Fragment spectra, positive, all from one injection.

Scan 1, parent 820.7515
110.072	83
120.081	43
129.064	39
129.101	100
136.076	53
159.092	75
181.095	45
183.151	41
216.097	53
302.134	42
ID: No annotation. Retention 5.7 min.

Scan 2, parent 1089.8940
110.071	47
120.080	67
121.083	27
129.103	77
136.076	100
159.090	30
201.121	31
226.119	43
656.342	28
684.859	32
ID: By mass alone: 136.076 C8H10NO+. Retention 6.5 min.

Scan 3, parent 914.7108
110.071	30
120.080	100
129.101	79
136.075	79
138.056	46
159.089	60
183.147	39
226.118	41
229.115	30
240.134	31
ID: Unknown. Retention 6.2 min.

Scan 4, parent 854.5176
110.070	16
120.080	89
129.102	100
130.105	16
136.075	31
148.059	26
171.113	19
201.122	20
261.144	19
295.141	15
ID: No annotation. Retention 6.0 min.

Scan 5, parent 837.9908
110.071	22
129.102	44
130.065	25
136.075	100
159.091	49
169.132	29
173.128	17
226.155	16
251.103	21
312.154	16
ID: By mass alone: 130.065 C9H8N+. Retention 5.5 min.

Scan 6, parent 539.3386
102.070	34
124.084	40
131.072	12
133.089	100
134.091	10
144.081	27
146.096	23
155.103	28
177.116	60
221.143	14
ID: By mass alone: 146.096 C10H12N+, 144.081 C10H10N+. Retention 5.4 min.

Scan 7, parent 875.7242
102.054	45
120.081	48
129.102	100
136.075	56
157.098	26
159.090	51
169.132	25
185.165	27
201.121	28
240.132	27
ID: By mass alone: 102.054 C4H8NO2+. Retention 6.2 min.

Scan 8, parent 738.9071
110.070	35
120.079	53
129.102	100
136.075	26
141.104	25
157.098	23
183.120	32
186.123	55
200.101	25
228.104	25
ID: No confident match or formula. Retention 5.9 min.

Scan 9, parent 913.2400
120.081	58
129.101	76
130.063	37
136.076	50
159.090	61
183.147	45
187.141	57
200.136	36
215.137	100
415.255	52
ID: Unknown. Retention 5.8 min.

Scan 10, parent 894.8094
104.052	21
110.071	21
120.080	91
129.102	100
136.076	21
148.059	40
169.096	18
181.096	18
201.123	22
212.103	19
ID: No annotation. Retention 5.9 min.

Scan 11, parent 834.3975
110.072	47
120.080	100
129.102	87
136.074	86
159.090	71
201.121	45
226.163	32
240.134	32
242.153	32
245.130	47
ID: No annotation. Retention 5.8 min.

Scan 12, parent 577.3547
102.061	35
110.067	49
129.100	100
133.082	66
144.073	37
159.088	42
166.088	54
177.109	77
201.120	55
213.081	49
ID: No annotation. Retention 5.0 min.

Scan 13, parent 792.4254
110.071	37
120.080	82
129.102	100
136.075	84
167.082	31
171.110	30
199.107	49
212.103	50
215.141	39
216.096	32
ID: No annotation. Retention 5.9 min.

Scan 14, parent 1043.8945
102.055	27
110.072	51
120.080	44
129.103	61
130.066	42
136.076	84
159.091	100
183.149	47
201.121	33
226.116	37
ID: By mass alone: 130.066 C9H8N+, 102.055 C4H8NO2+. Retention 6.5 min.

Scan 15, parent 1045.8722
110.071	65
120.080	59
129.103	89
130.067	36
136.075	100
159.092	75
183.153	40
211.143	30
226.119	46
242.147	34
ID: Unknown. Retention 6.5 min.

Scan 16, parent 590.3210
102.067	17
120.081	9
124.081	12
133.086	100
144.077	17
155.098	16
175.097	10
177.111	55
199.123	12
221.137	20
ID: Not annotated. Retention 5.0 min.

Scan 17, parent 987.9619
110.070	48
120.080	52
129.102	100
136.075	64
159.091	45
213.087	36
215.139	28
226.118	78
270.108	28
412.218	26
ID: Unknown. Retention 6.5 min.

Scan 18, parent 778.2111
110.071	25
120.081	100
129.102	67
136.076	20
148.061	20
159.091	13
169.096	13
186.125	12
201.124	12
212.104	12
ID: No confident match or formula. Retention 5.9 min.

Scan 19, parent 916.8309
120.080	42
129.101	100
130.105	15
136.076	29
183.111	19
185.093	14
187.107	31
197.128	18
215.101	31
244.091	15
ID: Ion formula probably C58H110NO6+. Much of the strong signal is not assigned to this ion. Retention 6.4 min.

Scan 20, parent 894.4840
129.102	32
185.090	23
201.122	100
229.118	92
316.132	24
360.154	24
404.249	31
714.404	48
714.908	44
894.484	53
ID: No confident match or formula. Retention 5.0 min.

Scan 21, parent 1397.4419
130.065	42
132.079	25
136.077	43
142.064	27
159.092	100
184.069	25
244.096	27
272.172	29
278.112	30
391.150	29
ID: By mass alone: 130.065 C9H8N+. Retention 6.3 min.

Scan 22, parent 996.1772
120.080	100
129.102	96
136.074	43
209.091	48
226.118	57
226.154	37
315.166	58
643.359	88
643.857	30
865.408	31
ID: Unassigned. Retention 5.8 min.

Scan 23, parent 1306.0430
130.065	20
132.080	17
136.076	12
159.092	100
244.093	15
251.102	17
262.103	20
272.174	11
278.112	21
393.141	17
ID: By mass alone: 132.080 C9H10N+, 130.065 C9H8N+. Retention 6.3 min.

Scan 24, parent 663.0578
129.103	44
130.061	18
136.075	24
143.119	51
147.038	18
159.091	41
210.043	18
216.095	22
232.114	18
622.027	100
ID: By mass alone: 143.119 C7H15N2O+. Retention 5.7 min.

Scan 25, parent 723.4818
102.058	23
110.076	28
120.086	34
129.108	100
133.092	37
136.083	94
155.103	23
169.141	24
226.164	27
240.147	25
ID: No confident match or formula. Retention 5.3 min.

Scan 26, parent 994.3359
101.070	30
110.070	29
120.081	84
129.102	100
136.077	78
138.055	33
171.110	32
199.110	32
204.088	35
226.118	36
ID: By mass alone: 101.070 C4H9N2O+. Retention 6.1 min.

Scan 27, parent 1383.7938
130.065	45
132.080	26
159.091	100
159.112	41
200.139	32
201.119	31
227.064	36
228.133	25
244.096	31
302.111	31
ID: By mass alone: 132.080 C9H10N+, 130.065 C9H8N+. Retention 6.3 min.

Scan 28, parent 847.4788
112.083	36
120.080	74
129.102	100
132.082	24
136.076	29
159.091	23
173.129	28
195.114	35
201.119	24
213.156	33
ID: Unknown. Retention 5.9 min.

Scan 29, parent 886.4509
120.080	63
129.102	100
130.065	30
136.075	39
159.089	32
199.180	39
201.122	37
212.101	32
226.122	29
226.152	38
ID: By mass alone: 130.065 C9H8N+. Retention 6.0 min.

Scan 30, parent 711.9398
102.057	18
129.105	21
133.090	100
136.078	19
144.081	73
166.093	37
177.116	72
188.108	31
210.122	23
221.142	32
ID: By mass alone: 144.081 C10H10N+. Retention 5.2 min.

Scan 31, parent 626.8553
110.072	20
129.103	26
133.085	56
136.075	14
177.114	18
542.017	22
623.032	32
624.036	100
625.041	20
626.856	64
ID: Unassigned. Retention 5.1 min.

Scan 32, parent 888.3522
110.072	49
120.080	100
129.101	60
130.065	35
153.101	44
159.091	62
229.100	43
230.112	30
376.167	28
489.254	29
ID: Likely CC(=O)NC1CSSCC(C(N)=O)NC(=O)C(Cc2ccc(O)cc2)NC(=O)C(CCCCN)NC(=O)C(Cc2c[nH]c3ccccc23)NC(=O)C(Cc2ccccc2)NC1=O or a close isomer (C43H53N9O8S2, [M+H]+). Retention 6.3 min.
Possible structures for C43H53N9O8S2 [M+H]+ (probability): CC(=O)NC1CSSCC(C(N)=O)NC(=O)C(Cc2ccc(O)cc2)NC(=O)C(CCCCN)NC(=O)C(Cc2c[nH]c3ccccc23)NC(=O)C(Cc2ccccc2)NC1=O 0.70; other 0.30
Fragment ions: 110.072 = C5H8N3+; 130.065 = C9H8N+; 153.101 = C8H13N2O+; 159.091 = C10H11N2+

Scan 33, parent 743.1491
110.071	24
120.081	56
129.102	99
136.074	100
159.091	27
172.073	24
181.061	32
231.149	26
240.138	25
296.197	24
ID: Unknown. Retention 6.4 min.

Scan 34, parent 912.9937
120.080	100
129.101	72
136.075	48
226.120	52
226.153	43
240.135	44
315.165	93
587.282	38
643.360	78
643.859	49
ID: Unassigned. Retention 5.9 min.

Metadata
Organism or sample type: Homo sapiens
MS platform: maXis
Sample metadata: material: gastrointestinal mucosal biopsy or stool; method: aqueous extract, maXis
Data set: Human dataset
